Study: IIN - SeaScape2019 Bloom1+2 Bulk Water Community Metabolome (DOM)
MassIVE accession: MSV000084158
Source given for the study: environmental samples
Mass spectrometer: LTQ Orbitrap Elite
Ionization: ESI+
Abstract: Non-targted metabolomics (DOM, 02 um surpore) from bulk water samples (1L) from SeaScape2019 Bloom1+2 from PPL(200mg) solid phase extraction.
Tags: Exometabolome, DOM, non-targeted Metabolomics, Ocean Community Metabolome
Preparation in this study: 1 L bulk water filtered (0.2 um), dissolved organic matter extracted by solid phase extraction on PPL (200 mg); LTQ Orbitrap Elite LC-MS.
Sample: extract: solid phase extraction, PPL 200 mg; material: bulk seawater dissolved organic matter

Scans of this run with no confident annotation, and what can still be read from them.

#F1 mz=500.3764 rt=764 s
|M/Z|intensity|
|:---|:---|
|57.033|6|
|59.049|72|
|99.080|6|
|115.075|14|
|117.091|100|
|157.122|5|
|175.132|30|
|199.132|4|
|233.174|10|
[M+NH4]+ of C24H50O9, probably PPG (8), CC(O)COC(C)COC(C)COC(C)COC(C)COC(C)COC(C)COC(C)CO. Class: Organooxygen compounds. (p = 0.71).
Ranked candidates for C24H50O9 [M+NH4]+: 0.71 PPG (8), CC(O)COC(C)COC(C)COC(C)COC(C)COC(C)COC(C)COC(C)CO | 0.06 CC(O)COC(C)COC(C)COC(C)COCC(C)OCC(C)OCC(C)OCC(C)O | 0.23 not listed
Annotated peaks: m/z 233.174 C12H25O4+ | m/z 199.132 C11H19O3+ | m/z 175.132 C9H19O3+ | m/z 157.122 C9H17O2+ | m/z 117.091 C6H13O2+ | m/z 115.075 C6H11O2+ | m/z 99.080 C6H11O+ | m/z 59.049 C3H7O+ | m/z 57.033 C3H5O+

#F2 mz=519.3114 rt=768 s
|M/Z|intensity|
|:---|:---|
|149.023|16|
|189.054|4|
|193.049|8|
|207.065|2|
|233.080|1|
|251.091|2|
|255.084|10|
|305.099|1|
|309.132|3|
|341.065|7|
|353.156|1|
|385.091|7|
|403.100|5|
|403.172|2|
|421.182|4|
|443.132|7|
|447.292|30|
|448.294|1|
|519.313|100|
[M+Na]+ of C24H48O10; best candidate, uncertain: CCCCCCCOCCOCCOCCOCCOCCOCCOCCOCCC(=O)O. (p = 0.51).
Ranked candidates for C24H48O10 [M+Na]+: 0.51 CCCCCCCOCCOCCOCCOCCOCCOCCOCCOCCC(=O)O | 0.06 CC(O)COC(C)COC(C)COC(C)COC(C)COC(C)COC(C)COCCC(=O)O | 0.43 not listed
Annotated peaks: m/z 519.313 C24H48NaO10+ (precursor) | m/z 447.292 C21H44NaO8+ (loss of C3H4O2) | m/z 251.091 C13H15O5+ | m/z 233.080 C13H13O4+ | m/z 207.065 C11H11O4+ | m/z 193.049 C10H9O4+ | m/z 189.054 C11H9O3+ | m/z 149.023 C8H5O3+

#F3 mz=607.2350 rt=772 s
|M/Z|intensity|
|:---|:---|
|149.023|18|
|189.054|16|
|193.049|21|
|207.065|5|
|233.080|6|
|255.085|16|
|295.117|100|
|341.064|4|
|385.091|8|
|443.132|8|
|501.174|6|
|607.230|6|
Tentative composition C28H40NaO13+. This scan alone may not settle the call. (p = 0.65).
Annotated peaks: m/z 607.230 C28H40NaO13+ (precursor) | m/z 501.174 C26H29O10+ | m/z 295.117 C15H19O6+ | m/z 255.085 C12H15O6+ | m/z 233.080 C13H13O4+ | m/z 207.065 C11H11O4+ | m/z 193.049 C10H9O4+ | m/z 189.054 C11H9O3+ | m/z 149.023 C8H5O3+
